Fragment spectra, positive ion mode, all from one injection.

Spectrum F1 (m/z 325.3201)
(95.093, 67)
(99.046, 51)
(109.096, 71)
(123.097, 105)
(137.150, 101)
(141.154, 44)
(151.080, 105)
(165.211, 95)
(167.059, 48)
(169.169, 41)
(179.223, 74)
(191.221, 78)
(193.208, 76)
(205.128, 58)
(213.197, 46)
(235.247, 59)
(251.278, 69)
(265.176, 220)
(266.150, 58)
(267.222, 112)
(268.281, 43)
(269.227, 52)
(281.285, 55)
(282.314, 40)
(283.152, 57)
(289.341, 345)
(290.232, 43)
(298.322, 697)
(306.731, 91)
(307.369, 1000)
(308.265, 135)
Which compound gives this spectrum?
Best ion formula, uncertain: C20H41N2O+. This scan alone may not settle the call. Some main peaks are unassigned, so the spectrum may be mixed. Observed at 1310 s.

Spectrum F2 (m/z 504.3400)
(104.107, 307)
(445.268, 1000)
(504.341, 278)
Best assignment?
Likely formula C24H52NO6P ([M+Na]+, ion C24H52NNaO6P+). Estimated probability 0.99. Observed at 1266 s.
Annotated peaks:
  104.107 = C5H14NO+
  445.268 = C21H43NaO6P+
  504.341 = C24H52NNaO6P+ precursor

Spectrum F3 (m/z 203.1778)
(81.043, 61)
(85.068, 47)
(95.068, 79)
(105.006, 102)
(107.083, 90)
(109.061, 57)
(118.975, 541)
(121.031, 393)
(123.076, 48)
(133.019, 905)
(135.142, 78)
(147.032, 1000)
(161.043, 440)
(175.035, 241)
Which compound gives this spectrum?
Best ion formula, uncertain: C15H23+. This scan alone may not settle the call. Some main peaks are unassigned, so the spectrum may be mixed. Observed at 1300 s.

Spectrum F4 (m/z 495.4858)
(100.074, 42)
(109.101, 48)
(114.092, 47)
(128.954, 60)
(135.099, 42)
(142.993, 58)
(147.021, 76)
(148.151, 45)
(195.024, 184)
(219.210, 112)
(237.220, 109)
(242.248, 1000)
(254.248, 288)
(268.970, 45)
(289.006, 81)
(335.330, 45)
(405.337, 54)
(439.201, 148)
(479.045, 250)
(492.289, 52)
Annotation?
Best ion formula, uncertain: C31H63N2O2+. Estimated probability 0.68. Observed at 1264 s.
Possible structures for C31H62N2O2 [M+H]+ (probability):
  N-[(pentadecanoylamino)methyl]pentadecanamide, CCCCCCCCCCCCCCC(=O)NCNC(=O)CCCCCCCCCCCCCC 45%
  not listed 55%
Annotated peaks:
  109.101 = C8H13+
  114.092 = C6H12NO+
  219.210 = C16H27+
  242.248 = C15H32NO+
  254.248 = C16H32NO+
  335.330 = C23H43O+

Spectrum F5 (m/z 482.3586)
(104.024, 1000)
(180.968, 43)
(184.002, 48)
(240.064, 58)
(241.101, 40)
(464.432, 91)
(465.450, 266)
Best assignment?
Composition C24H53NO6P+; not identified further. This scan alone may not settle the call. Observed at 1252 s.

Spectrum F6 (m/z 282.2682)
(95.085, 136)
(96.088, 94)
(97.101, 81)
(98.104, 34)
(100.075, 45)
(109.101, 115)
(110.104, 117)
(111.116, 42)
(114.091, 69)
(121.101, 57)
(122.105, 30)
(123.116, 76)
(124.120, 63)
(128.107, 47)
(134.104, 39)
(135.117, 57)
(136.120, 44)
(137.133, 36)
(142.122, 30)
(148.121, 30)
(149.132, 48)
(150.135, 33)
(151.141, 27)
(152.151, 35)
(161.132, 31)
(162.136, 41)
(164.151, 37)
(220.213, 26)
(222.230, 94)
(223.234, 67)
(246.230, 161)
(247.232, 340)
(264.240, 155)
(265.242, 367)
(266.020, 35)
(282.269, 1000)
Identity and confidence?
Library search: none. Formula: undetermined. Losses from the precursor: NH3 to 265.242, H2O + NH3 to 247.232. Observed at 1280 s.

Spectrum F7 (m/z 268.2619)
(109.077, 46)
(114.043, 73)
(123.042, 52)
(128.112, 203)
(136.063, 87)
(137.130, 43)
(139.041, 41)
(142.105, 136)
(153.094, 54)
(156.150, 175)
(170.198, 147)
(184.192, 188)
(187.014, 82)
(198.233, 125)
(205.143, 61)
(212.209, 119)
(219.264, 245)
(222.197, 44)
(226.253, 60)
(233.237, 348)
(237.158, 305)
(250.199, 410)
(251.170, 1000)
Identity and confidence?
Best ion formula, uncertain: C17H34NO+. This scan alone may not settle the call. Some main peaks are unassigned, so the spectrum may be mixed. Observed at 1260 s.

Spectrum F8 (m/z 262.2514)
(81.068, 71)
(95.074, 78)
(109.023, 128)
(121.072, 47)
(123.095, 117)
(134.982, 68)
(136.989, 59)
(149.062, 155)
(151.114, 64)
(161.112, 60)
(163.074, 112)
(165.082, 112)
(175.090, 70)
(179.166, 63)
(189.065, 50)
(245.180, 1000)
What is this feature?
Composition C18H32N+; not identified further. Another ion of the same compound would help confirm this. Some main peaks are unassigned, so the spectrum may be mixed. Observed at 1287 s.

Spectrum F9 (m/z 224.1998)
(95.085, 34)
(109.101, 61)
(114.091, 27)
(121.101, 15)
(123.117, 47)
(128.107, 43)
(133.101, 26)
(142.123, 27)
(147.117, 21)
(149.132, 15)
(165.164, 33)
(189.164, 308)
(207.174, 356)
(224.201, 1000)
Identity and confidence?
Tentatively the lipid FA 14:2 amide (C14H25NO, [M+H]+). Estimated probability 0.75. Observed at 1288 s.
Annotated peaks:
  95.085 = C7H11+
  109.101 = C8H13+
  114.091 = C6H12NO+
  121.101 = C9H13+
  123.117 = C9H15+
  128.107 = C7H14NO+
  142.123 = C8H16NO+
  147.117 = C11H15+
  149.132 = C11H17+
  165.164 = C12H21+
  189.164 = C14H21+
  207.174 = C14H23O+
  224.201 = C14H26NO+ precursor

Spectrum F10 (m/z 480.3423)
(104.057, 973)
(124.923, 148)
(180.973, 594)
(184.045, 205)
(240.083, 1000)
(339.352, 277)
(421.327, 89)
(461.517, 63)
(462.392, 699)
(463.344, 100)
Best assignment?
Best ion formula, uncertain: C24H51NO6P+. This scan alone may not settle the call. Observed at 1256 s.

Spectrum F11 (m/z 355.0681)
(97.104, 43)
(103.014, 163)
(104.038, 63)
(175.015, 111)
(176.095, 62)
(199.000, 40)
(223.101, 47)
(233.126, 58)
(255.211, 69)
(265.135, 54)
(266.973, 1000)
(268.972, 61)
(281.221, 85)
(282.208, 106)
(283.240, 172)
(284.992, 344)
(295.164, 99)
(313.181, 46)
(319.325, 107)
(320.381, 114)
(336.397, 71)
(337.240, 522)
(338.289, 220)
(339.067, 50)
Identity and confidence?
Likely siloxane background ion. This scan alone may not settle the call. Estimated probability 0.93. Observed at 1253 s.

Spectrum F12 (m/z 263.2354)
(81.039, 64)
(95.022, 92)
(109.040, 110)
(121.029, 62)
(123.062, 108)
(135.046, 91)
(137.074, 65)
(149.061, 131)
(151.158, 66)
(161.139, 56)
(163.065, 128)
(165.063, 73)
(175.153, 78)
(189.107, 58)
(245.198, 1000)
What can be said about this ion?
Composition C18H31O+; not identified further. This scan alone may not settle the call. Some main peaks are unassigned, so the spectrum may be mixed. Observed at 1265 s.

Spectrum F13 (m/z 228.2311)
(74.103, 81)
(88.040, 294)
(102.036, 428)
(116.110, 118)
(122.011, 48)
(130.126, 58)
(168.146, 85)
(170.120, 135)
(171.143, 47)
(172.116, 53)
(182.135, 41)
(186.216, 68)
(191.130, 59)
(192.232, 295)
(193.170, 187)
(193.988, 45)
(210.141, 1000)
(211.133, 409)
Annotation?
Best ion formula, uncertain: C14H30NO+. This scan alone may not settle the call. Some main peaks are unassigned, so the spectrum may be mixed. Observed at 1271 s.

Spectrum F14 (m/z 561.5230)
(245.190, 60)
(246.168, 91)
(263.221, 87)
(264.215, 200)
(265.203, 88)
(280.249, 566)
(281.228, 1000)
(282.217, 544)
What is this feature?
Best ion formula, uncertain: C36H67N2O2+. What was isolated is the M+2 isotope of that ion. Observed at 1279 s.

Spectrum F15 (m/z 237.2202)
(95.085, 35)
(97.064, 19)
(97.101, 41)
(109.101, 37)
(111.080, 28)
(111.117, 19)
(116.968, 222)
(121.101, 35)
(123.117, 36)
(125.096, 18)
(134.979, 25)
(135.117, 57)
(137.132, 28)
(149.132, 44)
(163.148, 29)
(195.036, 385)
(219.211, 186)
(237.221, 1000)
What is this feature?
Composition C16H29O+; not identified further. Observed at 1257 s.

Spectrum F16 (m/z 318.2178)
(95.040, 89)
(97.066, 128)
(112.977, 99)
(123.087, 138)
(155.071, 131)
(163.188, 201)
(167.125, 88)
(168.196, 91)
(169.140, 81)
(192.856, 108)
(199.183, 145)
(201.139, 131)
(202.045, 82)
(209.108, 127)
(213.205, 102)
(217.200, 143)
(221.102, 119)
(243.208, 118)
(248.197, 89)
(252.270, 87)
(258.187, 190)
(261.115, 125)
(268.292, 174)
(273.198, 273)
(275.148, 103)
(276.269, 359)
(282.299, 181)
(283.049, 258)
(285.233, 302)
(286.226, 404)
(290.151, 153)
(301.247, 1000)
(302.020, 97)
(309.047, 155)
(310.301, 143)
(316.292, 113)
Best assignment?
Best ion formula, uncertain: C18H33KNO+. Another ion of the same compound would help confirm this. Observed at 1292 s.

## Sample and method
Organism or sample type: Homo sapiens
Instrument: LTQ Orbitrap Velos
Material: Calu-3 2B4 cells
Treatment: mock infection
Time: 3 hours
Method: lipidomics, positive mode
Title: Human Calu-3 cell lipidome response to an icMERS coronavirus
